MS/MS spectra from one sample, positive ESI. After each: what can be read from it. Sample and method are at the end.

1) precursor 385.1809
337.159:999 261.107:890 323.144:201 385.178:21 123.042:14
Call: Ion formula probably C13H26N6NaO6+. tR 5.7 min.
Ranked candidates for C13H26N6O6 [M+Na]+: COCN(COC)c1nc(N(CO)CO)nc(N(COC)COC)n1 (32%); COCN(CO)c1nc(N(CO)COC)nc(N(COC)COC)n1 (12%); not listed (56%)
Assigned peaks: m/z 385.178 precursor; m/z 337.159 C12H22N6NaO4+ (CH4O2 lost); m/z 261.107 C8H18N2NaO6+

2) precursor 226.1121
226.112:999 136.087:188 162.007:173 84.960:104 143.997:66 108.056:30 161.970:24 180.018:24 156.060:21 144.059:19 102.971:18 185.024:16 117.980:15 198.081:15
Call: Small ions: 136.087 C7H10N3+, 108.056 C5H6N3+. tR 5.6 min.

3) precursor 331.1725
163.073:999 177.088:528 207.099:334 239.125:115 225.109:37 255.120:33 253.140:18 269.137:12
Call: Ion formula probably C12H23N6O5+. tR 5.4 min.
Ranked candidates: COCN(COC)c1nc(NC=O)nc(N(COC)COC)n1 as [M+H]+ (8%); COCN(CO)c1nc(N(CO)COC)nc(N(CO)COC)n1 as [M+H-H2O]+ (6%); COCN(CO)c1nc(N(CO)CO)nc(N(COC)COC)n1 as [M+H-H2O]+ (3%); not listed (83%)
Assigned peaks: m/z 239.125 C9H15N6O2+ (C3H8O3 lost); m/z 207.099 C7H15N2O5+

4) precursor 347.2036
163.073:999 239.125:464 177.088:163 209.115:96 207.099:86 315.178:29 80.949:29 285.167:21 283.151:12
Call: Tentatively COCNc1nc(N(COC)COC)nc(N(COC)COC)n1 (C13H26N6O5, [M+H]+). tR 5.8 min.
Ranked candidates for C13H26N6O5 [M+H]+: COCNc1nc(N(COC)COC)nc(N(COC)COC)n1 (69%); not listed (31%)
Assigned peaks: m/z 209.115 C7H17N2O5+; m/z 207.099 C7H15N2O5+

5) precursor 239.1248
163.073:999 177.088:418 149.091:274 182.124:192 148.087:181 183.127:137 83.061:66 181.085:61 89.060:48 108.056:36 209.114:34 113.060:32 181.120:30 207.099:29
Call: Small ions: 148.087 C8H10N3+. Formula candidates: C9H15N6O2+ 0.09. tR 5.8 min.

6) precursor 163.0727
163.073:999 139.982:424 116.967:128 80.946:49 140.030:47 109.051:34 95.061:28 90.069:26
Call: Small ions: 109.051 C4H5N4+, 95.061 C5H7N2+. tR 5.7 min.

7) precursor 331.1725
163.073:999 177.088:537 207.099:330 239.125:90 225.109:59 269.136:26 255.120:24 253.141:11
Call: Ion formula probably C12H23N6O5+. tR 5.0 min.
Ranked candidates: COCN(COC)c1nc(NC=O)nc(N(COC)COC)n1 as [M+H]+ (8%); COCN(CO)c1nc(N(CO)COC)nc(N(CO)COC)n1 as [M+H-H2O]+ (6%); COCN(CO)c1nc(N(CO)CO)nc(N(COC)COC)n1 as [M+H-H2O]+ (3%); not listed (83%)
Assigned peaks: m/z 239.125 C9H15N6O2+ (C3H8O3 lost); m/z 225.109 C8H13N6O2+; m/z 207.099 C7H15N2O5+

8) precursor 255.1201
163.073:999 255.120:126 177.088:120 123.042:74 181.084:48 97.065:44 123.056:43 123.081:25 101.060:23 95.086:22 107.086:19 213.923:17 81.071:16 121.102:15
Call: Not annotated. tR 5.7 min.
